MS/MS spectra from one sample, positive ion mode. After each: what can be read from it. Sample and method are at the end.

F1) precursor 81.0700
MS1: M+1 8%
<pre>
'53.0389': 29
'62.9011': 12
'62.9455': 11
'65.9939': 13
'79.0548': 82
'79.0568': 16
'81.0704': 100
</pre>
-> Tentative composition C6H9+. Observed at 4.0 min. Collision energy 35.

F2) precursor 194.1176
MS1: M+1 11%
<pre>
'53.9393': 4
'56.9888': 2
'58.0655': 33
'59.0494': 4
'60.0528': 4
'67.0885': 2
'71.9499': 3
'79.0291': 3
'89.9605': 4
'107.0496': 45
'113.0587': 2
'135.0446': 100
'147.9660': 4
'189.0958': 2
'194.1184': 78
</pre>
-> [M]+ of C11H16NO2; best candidate, uncertain: (4-carboxyphenyl)methyl-trimethylazanium, C[N+](C)(C)Cc1ccc(C(=O)O)cc1. (p = 0.56). Observed at 4.0 min. Collision energy 35.
Peak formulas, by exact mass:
- m/z 58.0655 C3H8N+
- m/z 59.0494 C3H7O+
- m/z 107.0496 C7H7O+ (loss of C4H9NO)
- m/z 135.0446 C8H7O2+ (loss of C3H9N)
- m/z 194.1184 precursor
Chance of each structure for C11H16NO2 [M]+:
- (4-carboxyphenyl)methyl-trimethylazanium, C[N+](C)(C)Cc1ccc(C(=O)O)cc1 0.56
- (3-carboxyphenyl)methyl-trimethylazanium, C[N+](C)(C)Cc1cccc(C(=O)O)c1 0.06
- not listed 0.38

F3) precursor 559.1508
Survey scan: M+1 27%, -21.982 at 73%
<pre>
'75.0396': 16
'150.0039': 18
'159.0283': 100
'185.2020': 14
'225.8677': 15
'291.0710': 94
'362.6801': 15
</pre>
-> Tentative composition C20H24N8NaO10+. This ion alone may not settle the call. (p = 0.87). Observed at 4.0 min. Collision energy 35.
Peak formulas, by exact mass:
- m/z 159.0283 C5H4N4NaO+

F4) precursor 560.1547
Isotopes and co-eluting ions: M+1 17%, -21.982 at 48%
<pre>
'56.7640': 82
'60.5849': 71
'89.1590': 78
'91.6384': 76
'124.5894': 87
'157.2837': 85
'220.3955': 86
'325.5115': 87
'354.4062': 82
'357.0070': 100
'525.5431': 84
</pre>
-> The ion is C20H24N8NaO10+. The selected precursor is its M+1 isotope peak. Observed at 4.0 min. Collision energy 35.

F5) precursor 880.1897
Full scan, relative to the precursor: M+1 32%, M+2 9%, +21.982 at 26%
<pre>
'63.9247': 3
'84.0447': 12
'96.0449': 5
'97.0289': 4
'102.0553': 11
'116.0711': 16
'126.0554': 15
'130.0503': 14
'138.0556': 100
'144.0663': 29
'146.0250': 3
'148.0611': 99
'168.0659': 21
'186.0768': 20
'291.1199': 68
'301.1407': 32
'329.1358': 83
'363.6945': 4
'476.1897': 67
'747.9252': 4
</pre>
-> Tentatively UDP-N-acetylmuramoyl-alanyl-glutamate, CC(=O)NC1C(OP(=O)(O)OP(=O)(O)OCC2OC(n3ccc(=O)[nH]c3=O)C(O)C2O)OC(CO)C(O)C1OC(C)C(=O)NC(C)C(=O)NC(CCC(=O)O)C(=O)O or a related isomer (C28H43N5O23P2, [M+H]+). (p = 0.53). Observed at 4.0 min. Collision energy 35.
Peak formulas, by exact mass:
- m/z 84.0447 C4H6NO+
- m/z 96.0449 C5H6NO+
- m/z 102.0553 C4H8NO2+
- m/z 116.0711 C5H10NO2+
- m/z 126.0554 C6H8NO2+
- m/z 130.0503 C5H8NO3+
- m/z 138.0556 C7H8NO2+
- m/z 144.0663 C6H10NO3+
- m/z 148.0611 C5H10NO4+
- m/z 291.1199 C11H19N2O7+
- m/z 301.1407 C13H21N2O6+
Chance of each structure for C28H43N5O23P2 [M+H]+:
- UDP-N-acetylmuramoyl-alanyl-glutamate, CC(=O)NC1C(OP(=O)(O)OP(=O)(O)OCC2OC(n3ccc(=O)[nH]c3=O)C(O)C2O)OC(CO)C(O)C1OC(C)C(=O)NC(C)C(=O)NC(CCC(=O)O)C(=O)O 0.53
- not listed 0.47

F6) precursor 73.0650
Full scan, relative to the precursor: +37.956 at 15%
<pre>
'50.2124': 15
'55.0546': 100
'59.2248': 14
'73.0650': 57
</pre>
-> The ion is C4H9O+. This scan alone may not settle the call. (p = 0.98). Observed at 4.0 min. Collision energy 35.
Peak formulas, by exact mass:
- m/z 55.0546 C4H7+ (loss of H2O)
- m/z 73.0650 precursor
Chance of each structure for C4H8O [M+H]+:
- 2-methylpropanal, CC(C)C=O 0.13
- Butanone, CCC(C)=O 0.07
- Butanal, CCCC=O 0.03
- not listed 0.77

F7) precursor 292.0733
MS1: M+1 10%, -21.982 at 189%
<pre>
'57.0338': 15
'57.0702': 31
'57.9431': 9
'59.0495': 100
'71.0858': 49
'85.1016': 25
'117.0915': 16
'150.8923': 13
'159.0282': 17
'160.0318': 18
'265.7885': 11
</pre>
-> Ion C10H12N4NaO5+, likely [M+Na]+ of C10H12N4O5; structure open. The selected precursor is its M+1 isotope peak. (p = 0.71). Observed at 4.0 min. Collision energy 35.

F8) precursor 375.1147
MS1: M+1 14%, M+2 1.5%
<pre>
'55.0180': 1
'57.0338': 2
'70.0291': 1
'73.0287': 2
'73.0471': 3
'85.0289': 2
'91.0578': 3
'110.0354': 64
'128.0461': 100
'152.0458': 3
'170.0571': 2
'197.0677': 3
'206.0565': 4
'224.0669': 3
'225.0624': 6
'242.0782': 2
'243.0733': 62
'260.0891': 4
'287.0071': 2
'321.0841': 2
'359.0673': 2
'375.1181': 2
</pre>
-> Likely Nc1c(C(=O)NC(CC(=O)O)C(=O)O)ncn1C1OC(CO)C(O)C1O (C13H18N4O9, [M+H]+). (p = 0.74). Observed at 4.0 min. Collision energy 35.
Peak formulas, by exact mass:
- m/z 110.0354 C4H4N3O+
- m/z 128.0461 C4H6N3O2+
- m/z 243.0733 C8H11N4O5+ (piece *n1cnc(C(=O)NC(CC(=O)O)C(=O)O)c1N)
- m/z 375.1181 precursor
Chance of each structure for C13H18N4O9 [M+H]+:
- Nc1c(C(=O)NC(CC(=O)O)C(=O)O)ncn1C1OC(CO)C(O)C1O 0.74
- not listed 0.26

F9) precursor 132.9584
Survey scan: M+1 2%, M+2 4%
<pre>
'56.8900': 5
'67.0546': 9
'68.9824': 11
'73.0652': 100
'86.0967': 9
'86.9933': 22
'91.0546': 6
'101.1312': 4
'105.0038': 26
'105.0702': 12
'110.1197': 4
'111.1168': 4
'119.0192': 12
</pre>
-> Unassigned. Observed at 4.1 min. Collision energy 35.

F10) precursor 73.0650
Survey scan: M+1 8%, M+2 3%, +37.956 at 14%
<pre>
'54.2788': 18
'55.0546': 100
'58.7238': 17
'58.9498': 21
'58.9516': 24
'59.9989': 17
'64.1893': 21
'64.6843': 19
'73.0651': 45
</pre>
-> The ion is C4H9O+. Observed at 4.1 min. Collision energy 35.

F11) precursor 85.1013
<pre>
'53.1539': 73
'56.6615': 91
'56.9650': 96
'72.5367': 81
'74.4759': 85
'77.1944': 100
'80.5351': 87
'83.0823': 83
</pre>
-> Tentative composition C6H13+. This scan alone may not settle the call. Some main peaks are unassigned, so the spectrum may be mixed. The spectrum may be mixed. Observed at 4.1 min. Collision energy 35.

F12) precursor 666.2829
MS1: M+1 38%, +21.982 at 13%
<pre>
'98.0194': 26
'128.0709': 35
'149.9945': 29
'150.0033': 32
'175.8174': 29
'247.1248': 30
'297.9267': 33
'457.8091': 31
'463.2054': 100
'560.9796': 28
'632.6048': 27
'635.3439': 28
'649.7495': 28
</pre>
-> The ion is C26H44N5O15+. This scan alone may not settle the call. Some main peaks are unassigned, so the spectrum may be mixed. Observed at 4.1 min. Collision energy 35.

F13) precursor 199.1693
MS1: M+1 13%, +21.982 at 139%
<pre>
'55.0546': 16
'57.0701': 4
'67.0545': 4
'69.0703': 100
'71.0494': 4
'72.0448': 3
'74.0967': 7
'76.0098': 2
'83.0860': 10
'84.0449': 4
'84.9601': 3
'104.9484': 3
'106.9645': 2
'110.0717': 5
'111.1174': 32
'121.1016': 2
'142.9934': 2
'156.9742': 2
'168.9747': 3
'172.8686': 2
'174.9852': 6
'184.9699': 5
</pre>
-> Ion C12H23O2+, likely [M+H]+ of C12H22O2; structure open. (p = 0.86). Observed at 4.1 min. Collision energy 35.
Peak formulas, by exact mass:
- m/z 55.0546 C4H7+
- m/z 67.0545 C5H7+
- m/z 69.0703 C5H9+
- m/z 71.0494 C4H7O+
- m/z 83.0860 C6H11+
- m/z 111.1174 C8H15+ (loss of C4H8O2)

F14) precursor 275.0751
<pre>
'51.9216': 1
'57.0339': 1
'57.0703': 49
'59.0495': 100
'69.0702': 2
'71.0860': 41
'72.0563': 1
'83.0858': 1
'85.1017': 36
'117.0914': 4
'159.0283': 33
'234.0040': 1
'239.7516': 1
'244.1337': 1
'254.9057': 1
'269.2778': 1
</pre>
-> Tentatively Deoxyinosine, O=c1[nH]cnc2c1ncn2C1CC(O)C(CO)O1 or a related isomer (C10H12N4O4, [M+Na]+). (p = 0.54) The spectrum may be mixed. Observed at 4.1 min. Collision energy 35.
Peak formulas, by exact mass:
- m/z 57.0703 C4H9+
- m/z 59.0495 C3H7O+
- m/z 159.0283 C5H4N4NaO+
Chance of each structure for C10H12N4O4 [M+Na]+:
- Deoxyinosine, O=c1[nH]cnc2c1ncn2C1CC(O)C(CO)O1 0.38
- not listed 0.62

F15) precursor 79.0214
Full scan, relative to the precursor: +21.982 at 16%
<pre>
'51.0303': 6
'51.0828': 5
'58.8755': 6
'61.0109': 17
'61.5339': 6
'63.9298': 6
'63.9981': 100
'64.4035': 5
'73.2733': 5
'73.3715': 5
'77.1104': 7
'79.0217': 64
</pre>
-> [M+H]+ of C2H6OS; probably Dimethyl sulfoxide, C[S+](C)[O-] or a near isomer. (p = 0.88). Observed at 4.1 min. Collision energy 35.
Peak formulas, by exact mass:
- m/z 61.0109 C2H5S+ (loss of H2O)
- m/z 79.0217 precursor
Chance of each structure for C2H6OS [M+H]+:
- Dimethyl sulfoxide, C[S+](C)[O-] 0.44
- 2-Mercaptoethanol, OCCS 0.04
- not listed 0.52

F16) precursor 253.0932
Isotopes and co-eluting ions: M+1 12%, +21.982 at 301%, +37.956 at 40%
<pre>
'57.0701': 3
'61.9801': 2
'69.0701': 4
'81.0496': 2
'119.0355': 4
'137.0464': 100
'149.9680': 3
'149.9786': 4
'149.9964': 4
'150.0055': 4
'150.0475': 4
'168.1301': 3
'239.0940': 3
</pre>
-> Tentatively Deoxyinosine, O=c1[nH]cnc2c1ncn2C1CC(O)C(CO)O1 or a related isomer (C10H12N4O4, [M+H]+). This scan alone may not settle the call. (p = 0.68). Observed at 4.1 min. Collision energy 35.
Peak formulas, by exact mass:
- m/z 137.0464 C5H5N4O+
Chance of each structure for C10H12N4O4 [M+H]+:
- Deoxyinosine, O=c1[nH]cnc2c1ncn2C1CC(O)C(CO)O1 0.46
- not listed 0.54

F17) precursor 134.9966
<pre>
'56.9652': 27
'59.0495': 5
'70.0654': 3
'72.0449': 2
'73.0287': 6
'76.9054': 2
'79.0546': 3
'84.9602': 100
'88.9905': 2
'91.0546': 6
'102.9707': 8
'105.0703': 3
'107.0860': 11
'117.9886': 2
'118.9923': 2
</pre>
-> Reads as inorganic or metal-containing ion. (p = 0.80) The spectrum may be mixed. Observed at 4.2 min. Collision energy 35.

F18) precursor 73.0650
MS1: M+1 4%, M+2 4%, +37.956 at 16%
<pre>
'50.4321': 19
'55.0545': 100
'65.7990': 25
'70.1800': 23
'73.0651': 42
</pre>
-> The ion is C4H9O+. This scan alone may not settle the call. (p = 0.97). Observed at 4.2 min. Collision energy 35.
Peak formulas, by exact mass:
- m/z 55.0545 C4H7+ (loss of H2O)
- m/z 73.0651 precursor
Chance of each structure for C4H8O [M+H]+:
- 2-methylpropanal, CC(C)C=O 0.13
- Butanone, CCC(C)=O 0.06
- not listed 0.81

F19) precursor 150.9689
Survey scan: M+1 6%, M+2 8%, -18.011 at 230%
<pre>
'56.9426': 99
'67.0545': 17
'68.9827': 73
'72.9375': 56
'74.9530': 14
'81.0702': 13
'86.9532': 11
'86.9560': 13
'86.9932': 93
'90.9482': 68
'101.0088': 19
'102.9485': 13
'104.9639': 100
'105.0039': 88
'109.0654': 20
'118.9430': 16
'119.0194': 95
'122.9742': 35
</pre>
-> Likely iron adduct ion: FeC2H7O4+. (p = 0.97). Observed at 4.2 min. Collision energy 35.

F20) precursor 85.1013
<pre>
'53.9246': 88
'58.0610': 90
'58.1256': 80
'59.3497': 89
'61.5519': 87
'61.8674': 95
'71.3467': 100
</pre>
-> Tentative composition C6H13+. This scan alone may not settle the call. Some main peaks are unassigned, so the spectrum may be mixed. The spectrum may be mixed. Observed at 4.2 min. Collision energy 35.

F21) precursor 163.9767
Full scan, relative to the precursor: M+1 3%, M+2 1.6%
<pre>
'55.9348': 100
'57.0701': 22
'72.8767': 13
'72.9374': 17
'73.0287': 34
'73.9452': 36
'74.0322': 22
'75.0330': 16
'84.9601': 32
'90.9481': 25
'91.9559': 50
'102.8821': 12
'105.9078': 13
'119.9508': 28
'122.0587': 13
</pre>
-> Reads as inorganic or metal-containing ion. (p = 0.80). Observed at 4.2 min. Collision energy 35.

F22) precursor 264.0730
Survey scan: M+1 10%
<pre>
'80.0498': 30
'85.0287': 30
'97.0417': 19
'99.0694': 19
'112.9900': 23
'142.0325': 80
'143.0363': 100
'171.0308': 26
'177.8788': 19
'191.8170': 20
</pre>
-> The ion is C9H15N2O5S+. The selected precursor is its M+1 isotope peak. (p = 0.97). Observed at 4.2 min. Collision energy 35.

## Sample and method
Sample origin: Vibrio cholerae
Acquired on: Thermo Fusion Orbitrap
Run details: material: bacterial cells; strain: N16961 background; method: rp pos
Study: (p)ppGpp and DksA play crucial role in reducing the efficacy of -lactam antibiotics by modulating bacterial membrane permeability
